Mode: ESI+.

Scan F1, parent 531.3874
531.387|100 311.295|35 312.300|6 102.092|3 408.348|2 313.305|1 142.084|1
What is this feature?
Likely formula C27H56O8 ([M+Na]+, ion C27H56NaO8+). Likely class: Organooxygen compounds. Another ion of the same compound would help confirm this. It comes off at 453 s.
Peak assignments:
  311.295 C20H39O2+
  531.387 C27H56NaO8+ precursor

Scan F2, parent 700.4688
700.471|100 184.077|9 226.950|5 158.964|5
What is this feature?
Tentative composition C36H72KNO7P+. Another ion of the same compound would help confirm this. It comes off at 487 s.
Peak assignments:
  184.077 C12H10NO+
  700.471 C36H72KNO7P+ precursor

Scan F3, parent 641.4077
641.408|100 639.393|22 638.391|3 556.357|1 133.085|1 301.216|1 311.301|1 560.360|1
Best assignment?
Tentative composition C36H58NaO8+. This scan alone may not settle the call. It comes off at 501 s.

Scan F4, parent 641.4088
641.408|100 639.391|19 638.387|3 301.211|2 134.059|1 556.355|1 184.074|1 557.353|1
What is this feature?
Tentative composition C36H58NaO8+. This scan alone may not settle the call. It comes off at 502 s.

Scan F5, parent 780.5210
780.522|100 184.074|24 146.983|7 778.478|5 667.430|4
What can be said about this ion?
A weak lead: PS O-37:6, C43H74NO9P, [M+H]+. It comes off at 510 s.
Peak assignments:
  184.074 C5H15NO4P+
  780.522 C43H75NO9P+ precursor

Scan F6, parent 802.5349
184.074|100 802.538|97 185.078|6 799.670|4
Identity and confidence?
Probably PC 38:8, C46H76NO8P, as [M+H]+. It comes off at 511 s.
Peak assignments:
  184.074 C5H15NO4P+
  802.538 C46H77NO8P+ precursor

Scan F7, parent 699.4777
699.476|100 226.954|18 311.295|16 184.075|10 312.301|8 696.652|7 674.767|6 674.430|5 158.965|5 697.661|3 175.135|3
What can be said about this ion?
Tentative composition C37H68N2O8P+. This scan alone may not settle the call. It comes off at 533 s.

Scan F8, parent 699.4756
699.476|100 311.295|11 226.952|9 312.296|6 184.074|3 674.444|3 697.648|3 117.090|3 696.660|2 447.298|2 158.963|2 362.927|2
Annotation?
Tentative composition C37H68N2O8P+. It comes off at 534 s.
Peak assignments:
  184.074 C5H15NO4P+
  311.295 C20H39O2+
  699.476 C37H68N2O8P+ precursor

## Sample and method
Organism or sample type: Mus musculus
Mass spectrometer: impact
Study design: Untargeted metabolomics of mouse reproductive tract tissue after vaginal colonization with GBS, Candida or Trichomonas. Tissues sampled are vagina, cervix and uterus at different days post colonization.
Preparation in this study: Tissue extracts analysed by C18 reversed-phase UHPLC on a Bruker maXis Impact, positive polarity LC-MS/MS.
Method: C18 RP-UHPLC positive maXis Impact
Material: vagina
Treatment: Trichomonas colonization
